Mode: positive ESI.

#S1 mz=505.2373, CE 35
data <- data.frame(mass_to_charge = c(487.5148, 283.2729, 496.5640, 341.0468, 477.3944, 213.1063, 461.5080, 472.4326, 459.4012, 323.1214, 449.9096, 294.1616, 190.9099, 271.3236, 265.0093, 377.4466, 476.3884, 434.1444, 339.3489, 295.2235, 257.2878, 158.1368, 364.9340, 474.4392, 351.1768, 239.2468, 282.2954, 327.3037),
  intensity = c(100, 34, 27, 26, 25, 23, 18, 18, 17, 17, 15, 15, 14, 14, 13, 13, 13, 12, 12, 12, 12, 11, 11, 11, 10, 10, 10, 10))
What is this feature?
Tentative composition C26H42KO5S+. This ion alone may not settle the call. Much of the strong signal is not assigned to this ion. It comes off at 6028 s.

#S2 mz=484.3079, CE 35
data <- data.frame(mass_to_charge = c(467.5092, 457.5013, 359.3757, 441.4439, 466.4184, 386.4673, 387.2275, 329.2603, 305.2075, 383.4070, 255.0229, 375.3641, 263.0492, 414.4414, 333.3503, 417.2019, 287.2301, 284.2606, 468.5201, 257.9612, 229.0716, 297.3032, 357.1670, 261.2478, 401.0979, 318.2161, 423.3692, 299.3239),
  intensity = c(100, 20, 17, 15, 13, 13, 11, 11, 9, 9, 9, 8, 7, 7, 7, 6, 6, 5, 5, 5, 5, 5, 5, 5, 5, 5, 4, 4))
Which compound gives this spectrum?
Tentative composition C26H46NO5S+. This scan alone may not settle the call. Much of the strong signal is not assigned to this ion. It comes off at 6028 s.

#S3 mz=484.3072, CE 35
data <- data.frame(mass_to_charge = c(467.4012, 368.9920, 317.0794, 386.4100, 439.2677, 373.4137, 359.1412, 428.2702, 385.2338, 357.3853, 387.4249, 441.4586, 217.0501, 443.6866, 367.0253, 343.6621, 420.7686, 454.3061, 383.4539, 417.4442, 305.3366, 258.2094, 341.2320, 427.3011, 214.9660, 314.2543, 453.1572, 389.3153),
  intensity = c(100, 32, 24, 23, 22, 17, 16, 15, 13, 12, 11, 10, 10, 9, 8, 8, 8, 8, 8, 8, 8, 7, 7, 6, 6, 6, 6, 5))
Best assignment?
Tentative composition C26H46NO5S+. This scan alone may not settle the call. Much of the strong signal is not assigned to this ion. It comes off at 6030 s.

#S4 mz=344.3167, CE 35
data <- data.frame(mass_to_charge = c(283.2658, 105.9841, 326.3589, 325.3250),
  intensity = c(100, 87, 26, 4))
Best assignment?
Composition C20H42NO3+; not identified further. This scan alone may not settle the call. Much of the strong signal is not assigned to this ion. It comes off at 6037 s.

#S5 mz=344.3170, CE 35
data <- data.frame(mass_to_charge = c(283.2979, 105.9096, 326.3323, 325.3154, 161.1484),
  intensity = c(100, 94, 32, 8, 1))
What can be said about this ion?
Composition C20H42NO3+; not identified further. This scan alone may not settle the call. Much of the strong signal is not assigned to this ion. It comes off at 6039 s.

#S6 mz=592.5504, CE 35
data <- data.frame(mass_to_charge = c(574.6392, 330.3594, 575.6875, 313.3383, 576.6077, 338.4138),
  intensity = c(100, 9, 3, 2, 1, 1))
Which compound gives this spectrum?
Likely inorganic or metal-containing ion. It comes off at 6065 s.

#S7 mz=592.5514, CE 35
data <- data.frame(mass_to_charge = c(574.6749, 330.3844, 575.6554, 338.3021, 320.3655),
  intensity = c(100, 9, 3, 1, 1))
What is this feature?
Likely inorganic or metal-containing ion. It comes off at 6070 s.

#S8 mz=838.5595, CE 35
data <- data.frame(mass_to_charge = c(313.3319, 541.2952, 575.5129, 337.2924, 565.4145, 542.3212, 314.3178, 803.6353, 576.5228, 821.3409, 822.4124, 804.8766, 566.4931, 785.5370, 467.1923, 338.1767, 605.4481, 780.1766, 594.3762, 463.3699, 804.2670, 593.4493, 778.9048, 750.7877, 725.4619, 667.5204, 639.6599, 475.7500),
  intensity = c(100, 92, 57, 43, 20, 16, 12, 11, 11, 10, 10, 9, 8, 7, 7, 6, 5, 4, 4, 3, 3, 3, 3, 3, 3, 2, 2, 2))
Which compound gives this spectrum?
Tentative composition C46H81NO10P+. It comes off at 6225 s.

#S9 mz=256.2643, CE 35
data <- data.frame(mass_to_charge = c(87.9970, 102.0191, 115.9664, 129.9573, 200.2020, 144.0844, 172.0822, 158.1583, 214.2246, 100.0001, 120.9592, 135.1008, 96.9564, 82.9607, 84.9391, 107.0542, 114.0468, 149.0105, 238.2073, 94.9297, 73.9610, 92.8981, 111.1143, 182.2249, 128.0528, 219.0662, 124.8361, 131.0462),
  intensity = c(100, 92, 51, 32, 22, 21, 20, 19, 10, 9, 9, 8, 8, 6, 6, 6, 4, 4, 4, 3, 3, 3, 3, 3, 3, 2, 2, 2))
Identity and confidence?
Losses from the precursor: C4H8 to 200.2020. It comes off at 6268 s.

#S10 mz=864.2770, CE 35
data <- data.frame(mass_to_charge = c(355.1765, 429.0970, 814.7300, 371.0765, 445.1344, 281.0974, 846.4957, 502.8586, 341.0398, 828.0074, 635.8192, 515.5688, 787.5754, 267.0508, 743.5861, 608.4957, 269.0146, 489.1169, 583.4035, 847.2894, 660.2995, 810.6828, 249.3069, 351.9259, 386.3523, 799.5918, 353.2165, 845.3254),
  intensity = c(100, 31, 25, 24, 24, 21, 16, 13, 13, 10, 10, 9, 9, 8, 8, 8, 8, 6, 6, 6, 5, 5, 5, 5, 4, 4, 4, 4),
  label = c("C18H27O7+", "C25H17O7+", NA, "C19H15O8+", "C19H25O12+", "C21H13O+", NA, NA, NA, NA, NA, NA, NA, "C12H11O7+", NA, NA, "C7H9O11+", NA, NA, NA, NA, NA, NA, "C4H2NO18+", NA, NA, "C16H33O8+", NA))
Best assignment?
Tentative composition C36H50NO23+. It comes off at 6277 s.

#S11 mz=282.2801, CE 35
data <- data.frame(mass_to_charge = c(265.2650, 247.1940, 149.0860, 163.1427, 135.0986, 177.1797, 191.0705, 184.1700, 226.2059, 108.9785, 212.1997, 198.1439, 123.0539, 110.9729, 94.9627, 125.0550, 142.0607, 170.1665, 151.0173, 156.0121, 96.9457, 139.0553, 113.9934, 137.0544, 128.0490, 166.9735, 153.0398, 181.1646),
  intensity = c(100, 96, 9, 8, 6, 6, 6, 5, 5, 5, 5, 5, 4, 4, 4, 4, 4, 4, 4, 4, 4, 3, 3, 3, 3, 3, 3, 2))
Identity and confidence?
Tentative composition C18H36NO+. This scan alone may not settle the call. Much of the strong signal is not assigned to this ion. It comes off at 6280 s.

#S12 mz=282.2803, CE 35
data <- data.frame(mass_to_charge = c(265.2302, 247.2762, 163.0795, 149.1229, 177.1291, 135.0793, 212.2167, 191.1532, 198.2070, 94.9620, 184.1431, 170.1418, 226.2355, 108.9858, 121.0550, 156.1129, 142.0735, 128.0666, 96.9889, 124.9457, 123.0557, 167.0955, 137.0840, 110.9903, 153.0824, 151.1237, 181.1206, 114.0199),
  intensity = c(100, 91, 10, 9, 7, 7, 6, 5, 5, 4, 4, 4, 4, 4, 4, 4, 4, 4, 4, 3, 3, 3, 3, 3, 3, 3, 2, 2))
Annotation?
Tentative composition C18H36NO+. This scan alone may not settle the call. Much of the strong signal is not assigned to this ion. It comes off at 6282 s.

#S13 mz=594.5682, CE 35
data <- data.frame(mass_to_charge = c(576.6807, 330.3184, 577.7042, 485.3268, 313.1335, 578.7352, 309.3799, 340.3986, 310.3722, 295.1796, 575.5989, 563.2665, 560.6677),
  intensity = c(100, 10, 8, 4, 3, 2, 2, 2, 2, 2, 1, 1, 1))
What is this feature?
Likely inorganic or metal-containing ion. This scan alone may not settle the call. It comes off at 6283 s.

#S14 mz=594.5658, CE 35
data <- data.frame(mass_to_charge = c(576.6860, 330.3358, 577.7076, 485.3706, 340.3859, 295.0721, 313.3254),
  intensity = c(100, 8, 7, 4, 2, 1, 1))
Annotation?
Likely inorganic or metal-containing ion. This scan alone may not settle the call. It comes off at 6286 s.

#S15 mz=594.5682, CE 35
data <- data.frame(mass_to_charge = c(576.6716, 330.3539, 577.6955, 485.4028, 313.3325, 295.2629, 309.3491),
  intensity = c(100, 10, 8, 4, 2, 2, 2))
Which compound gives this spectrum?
Likely inorganic or metal-containing ion. This scan alone may not settle the call. It comes off at 6288 s.

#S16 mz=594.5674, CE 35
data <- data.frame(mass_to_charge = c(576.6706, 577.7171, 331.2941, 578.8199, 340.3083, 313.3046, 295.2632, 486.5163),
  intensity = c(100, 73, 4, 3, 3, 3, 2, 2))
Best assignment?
Likely inorganic or metal-containing ion. This scan alone may not settle the call. It comes off at 6294 s.

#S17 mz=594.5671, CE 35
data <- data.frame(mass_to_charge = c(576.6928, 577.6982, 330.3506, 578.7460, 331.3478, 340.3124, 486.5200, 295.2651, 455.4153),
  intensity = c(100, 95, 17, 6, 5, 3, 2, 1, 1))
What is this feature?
Likely inorganic or metal-containing ion. This scan alone may not settle the call. It comes off at 6297 s.

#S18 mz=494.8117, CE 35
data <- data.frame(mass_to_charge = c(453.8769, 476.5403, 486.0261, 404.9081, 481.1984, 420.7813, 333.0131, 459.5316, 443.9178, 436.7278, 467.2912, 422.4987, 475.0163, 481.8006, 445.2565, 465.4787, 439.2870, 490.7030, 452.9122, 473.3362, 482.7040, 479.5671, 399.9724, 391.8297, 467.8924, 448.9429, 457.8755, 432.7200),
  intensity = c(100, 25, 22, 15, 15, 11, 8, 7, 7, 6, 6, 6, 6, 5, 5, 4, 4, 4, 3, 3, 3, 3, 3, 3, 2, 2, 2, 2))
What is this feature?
Likely inorganic or metal-containing ion. It comes off at 6313 s.

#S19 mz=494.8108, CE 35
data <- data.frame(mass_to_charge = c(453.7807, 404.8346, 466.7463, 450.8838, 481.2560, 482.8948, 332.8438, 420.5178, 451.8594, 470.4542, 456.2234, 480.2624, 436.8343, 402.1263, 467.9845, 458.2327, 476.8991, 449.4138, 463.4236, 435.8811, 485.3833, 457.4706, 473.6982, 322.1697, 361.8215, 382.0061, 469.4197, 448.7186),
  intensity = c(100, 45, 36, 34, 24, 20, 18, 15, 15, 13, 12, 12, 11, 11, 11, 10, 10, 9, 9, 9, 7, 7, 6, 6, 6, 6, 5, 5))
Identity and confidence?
Likely inorganic or metal-containing ion. It comes off at 6316 s.

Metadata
Listed for the study as a whole: Petroselinum crispum, blank sample
Acquired on: LTQ-FT (Thermo Fisher Scientific)
Sample metadata: cultivar: Paramount; tissue: root; organism: Petroselinum crispum
Data set: LC-MS analysis of parsley
Repository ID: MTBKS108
